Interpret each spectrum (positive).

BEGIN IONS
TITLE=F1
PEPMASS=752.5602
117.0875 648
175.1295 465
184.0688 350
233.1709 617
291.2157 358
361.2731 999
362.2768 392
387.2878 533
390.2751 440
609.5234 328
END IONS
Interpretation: Ion formula probably C43H79NO7P+. A better scan would help confirm this. RT = 560 s

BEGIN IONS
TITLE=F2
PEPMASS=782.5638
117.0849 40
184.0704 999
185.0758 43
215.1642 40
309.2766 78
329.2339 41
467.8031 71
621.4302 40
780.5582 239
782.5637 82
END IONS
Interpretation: Ion formula probably C42H82NNaO8P+. Confidence 0.76. RT = 561 s

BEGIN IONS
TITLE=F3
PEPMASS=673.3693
149.0571 79 C7H10NaO2+
251.1221 122
279.1214 181 C15H19O5+
407.2018 593 C20H32NaO7+
408.2049 106
487.1656 132
499.2511 66
543.2328 81 C31H36NaO7+
617.3090 120 C35H46NaO8+ loss of C4H8
673.3676 999 precursor
END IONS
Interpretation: Ion formula probably C39H54NaO8+. Confidence 0.60. RT = 550 s

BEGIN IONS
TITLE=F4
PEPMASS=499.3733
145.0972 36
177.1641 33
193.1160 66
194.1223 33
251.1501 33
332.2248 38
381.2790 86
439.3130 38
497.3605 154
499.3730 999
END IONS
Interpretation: Ion formula probably C30H52NaO4+. A better scan would help confirm this. RT = 546 s

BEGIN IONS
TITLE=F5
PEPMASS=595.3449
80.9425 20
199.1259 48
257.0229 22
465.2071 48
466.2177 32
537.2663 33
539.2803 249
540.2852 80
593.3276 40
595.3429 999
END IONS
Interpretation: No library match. No formula scored well. RT = 549 s

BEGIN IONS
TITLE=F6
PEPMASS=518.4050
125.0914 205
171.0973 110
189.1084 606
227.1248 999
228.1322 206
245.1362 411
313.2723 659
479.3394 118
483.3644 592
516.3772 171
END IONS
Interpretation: Ion formula probably C28H56NO7+. A better scan would help confirm this. Some main peaks are unassigned, so the spectrum may be mixed. RT = 543 s

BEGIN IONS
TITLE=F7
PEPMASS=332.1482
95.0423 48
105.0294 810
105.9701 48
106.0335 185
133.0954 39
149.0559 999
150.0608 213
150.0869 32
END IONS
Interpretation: Ion formula C18H22NO5+; adduct and structure open. A better scan would help confirm this. Some main peaks are unassigned, so the spectrum may be mixed. RT = 554 s

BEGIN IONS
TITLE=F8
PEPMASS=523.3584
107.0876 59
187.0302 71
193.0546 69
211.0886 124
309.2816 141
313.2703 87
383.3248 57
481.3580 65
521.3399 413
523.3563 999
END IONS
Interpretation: Ion formula probably C28H52NaO7+. A better scan would help confirm this. RT = 542 s

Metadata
Organism or sample type: Homo sapiens
MS platform: maXis
Study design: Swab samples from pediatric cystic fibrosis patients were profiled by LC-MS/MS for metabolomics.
Clinical group: pediatric cystic fibrosis
Method: maXis LC-MS/MS
Project: Pediatric CF samples
